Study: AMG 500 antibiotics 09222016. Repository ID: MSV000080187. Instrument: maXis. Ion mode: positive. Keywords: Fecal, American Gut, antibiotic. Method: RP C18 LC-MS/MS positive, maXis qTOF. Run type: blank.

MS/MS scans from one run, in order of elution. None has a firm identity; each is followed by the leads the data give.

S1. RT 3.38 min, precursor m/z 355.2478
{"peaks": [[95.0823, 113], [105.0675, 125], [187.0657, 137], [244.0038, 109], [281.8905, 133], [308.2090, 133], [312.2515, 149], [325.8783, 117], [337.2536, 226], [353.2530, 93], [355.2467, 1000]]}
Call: Ion formula probably C18H36NaO5+. This ion alone may not settle the call.

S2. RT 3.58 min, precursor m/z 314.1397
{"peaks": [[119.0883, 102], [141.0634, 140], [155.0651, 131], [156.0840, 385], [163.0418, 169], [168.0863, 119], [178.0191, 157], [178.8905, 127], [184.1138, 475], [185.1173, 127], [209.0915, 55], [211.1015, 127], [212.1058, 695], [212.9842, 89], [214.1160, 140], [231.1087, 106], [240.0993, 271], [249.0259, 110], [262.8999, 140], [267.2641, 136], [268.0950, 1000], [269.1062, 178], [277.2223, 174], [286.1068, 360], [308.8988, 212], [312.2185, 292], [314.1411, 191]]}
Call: [M+H]+ of C18H19NO4; best candidate, uncertain: Coumarin 314, CCOC(=O)c1cc2cc3c4c(c2oc1=O)CCCN4CCC3.

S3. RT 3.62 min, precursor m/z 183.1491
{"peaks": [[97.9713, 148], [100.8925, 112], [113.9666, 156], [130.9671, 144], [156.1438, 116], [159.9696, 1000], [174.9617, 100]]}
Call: Composition C10H19N2O+; not identified further. This scan alone may not settle the call. Much of the strong signal is not assigned to this ion.

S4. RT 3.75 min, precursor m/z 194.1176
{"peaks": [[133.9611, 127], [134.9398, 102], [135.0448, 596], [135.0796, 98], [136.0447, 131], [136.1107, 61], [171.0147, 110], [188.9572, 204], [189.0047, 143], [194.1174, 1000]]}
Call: Ion formula probably C11H16NO2+.

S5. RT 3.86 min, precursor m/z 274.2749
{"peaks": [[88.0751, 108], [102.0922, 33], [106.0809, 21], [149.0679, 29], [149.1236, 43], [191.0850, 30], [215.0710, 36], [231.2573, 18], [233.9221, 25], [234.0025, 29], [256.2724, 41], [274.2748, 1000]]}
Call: Composition C16H36NO2+; not identified further.

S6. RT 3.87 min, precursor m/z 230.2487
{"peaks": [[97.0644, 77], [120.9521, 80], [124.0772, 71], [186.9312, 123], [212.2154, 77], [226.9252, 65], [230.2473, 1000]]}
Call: Ion formula probably C14H32NO+. This scan alone may not settle the call.

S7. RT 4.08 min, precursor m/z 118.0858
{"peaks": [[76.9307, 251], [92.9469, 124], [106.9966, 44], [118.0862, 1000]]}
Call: Ion formula probably C5H12NO2+.

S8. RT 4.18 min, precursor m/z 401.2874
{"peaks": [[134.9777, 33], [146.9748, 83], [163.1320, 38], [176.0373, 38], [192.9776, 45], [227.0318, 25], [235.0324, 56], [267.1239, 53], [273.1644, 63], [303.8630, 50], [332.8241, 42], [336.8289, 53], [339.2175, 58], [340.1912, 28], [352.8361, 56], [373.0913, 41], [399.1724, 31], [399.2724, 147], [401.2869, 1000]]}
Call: Ion formula probably C20H42NaO6+. This ion alone may not settle the call.

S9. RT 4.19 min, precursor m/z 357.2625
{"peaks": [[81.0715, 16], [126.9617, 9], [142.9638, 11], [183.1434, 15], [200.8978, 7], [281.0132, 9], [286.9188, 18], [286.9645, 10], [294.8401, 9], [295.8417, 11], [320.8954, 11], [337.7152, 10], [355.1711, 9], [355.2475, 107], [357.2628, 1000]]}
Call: Ion formula probably C18H38NaO5+. This ion alone may not settle the call.

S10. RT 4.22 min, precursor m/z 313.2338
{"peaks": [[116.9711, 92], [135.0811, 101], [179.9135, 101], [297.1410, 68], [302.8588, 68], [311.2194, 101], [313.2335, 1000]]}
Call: Composition C16H34NaO4+; not identified further. This ion alone may not settle the call.

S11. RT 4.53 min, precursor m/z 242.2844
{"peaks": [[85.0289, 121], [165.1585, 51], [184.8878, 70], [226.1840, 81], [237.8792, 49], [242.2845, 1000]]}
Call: Composition C16H36N+; not identified further.

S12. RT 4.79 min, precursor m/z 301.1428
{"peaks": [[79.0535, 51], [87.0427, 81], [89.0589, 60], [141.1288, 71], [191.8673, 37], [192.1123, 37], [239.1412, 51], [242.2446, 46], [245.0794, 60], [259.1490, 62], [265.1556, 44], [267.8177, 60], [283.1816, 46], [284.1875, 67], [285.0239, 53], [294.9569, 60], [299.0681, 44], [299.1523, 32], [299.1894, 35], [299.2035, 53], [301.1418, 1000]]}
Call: Ion formula probably C16H22NaO4+. This scan alone may not settle the call.

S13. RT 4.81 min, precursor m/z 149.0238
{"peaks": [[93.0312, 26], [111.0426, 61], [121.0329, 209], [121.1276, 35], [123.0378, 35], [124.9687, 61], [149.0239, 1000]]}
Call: Composition C8H5O3+; not identified further. This scan alone may not settle the call.

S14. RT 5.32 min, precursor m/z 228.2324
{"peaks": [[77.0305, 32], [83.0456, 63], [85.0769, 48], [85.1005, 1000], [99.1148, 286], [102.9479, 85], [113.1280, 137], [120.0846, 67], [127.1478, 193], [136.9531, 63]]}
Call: Composition C14H30NO+; not identified further. This scan alone may not settle the call.
Annotated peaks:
- 85.1005 C6H13+ (loss of C8H17NO)
- 127.1478 C9H19+ (loss of C5H11NO)

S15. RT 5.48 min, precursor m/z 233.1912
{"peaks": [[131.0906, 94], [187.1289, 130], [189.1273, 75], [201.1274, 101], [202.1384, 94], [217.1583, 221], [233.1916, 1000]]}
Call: Ion formula probably C16H25O+. This scan alone may not settle the call.

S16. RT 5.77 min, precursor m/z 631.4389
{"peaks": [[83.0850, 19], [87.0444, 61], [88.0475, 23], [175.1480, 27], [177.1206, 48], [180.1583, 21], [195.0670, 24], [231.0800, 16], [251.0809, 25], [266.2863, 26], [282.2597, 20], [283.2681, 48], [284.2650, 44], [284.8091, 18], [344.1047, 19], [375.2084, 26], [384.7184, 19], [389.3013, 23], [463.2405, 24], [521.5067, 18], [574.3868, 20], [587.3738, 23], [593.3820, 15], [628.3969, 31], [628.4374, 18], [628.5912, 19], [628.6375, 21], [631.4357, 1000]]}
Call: Ion formula probably C32H64NaO10+. This ion alone may not settle the call.

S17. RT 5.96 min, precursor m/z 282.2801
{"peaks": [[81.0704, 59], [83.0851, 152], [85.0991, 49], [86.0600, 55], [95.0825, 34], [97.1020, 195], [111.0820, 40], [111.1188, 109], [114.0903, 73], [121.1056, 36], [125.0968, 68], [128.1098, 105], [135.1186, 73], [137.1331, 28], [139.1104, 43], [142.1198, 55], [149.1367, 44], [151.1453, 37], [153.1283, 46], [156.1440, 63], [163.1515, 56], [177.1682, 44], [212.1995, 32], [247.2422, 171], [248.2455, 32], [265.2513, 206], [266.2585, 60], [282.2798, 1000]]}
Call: Tentatively the lipid FA 18:1 amide (C18H35NO, [M+H]+).
Annotated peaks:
- 81.0704 C6H9+
- 83.0851 C6H11+ (loss of C12H25NO)
- 86.0600 C4H8NO+ (loss of C14H28)
- 97.1020 C7H13+ (loss of C11H23NO)
- 114.0903 C6H12NO+ (loss of C12H24)
- 125.0968 C8H13O+ (loss of C10H23N)
- 137.1331 C10H17+ (loss of C8H19NO)
- 153.1283 C10H17O+ (loss of C8H19N)
- 212.1995 C13H26NO+ (loss of C5H10)
- 247.2422 C18H31+ (loss of H2O + NH3)
- 265.2513 C18H33O+ (loss of NH3)
- 282.2798 C18H36NO+ precursor

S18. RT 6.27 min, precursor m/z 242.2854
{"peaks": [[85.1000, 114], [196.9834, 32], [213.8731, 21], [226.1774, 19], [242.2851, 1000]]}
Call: Ion formula probably C16H36N+. This scan alone may not settle the call.

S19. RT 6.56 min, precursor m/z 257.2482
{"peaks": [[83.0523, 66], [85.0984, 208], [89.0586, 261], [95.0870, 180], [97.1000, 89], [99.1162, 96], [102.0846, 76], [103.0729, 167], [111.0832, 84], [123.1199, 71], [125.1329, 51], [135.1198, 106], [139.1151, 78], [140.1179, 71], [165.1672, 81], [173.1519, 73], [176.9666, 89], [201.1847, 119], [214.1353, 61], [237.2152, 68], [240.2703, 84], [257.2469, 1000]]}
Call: Likely formula C16H32O2 ([M+H]+, ion C16H33O2+).
